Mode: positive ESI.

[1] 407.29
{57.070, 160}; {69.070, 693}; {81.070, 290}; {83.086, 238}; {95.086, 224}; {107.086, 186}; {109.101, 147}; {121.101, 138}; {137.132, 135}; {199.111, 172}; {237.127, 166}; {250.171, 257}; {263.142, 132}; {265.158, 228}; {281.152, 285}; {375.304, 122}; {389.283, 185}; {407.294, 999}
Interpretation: Fragments with one fitting formula: 137.132 C10H17+, 109.101 C8H13+, 107.086 C8H11+, 95.086 C7H11+. No formula scored well. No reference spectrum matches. Eluted at 3829 s.

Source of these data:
Source: Aspergillus wentii
Mass spectrometer: Q Exactive
Study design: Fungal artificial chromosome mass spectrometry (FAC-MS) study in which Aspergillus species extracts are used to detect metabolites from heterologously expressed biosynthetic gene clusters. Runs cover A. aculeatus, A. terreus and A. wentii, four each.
Title: FAC-MS A terreus
Accession: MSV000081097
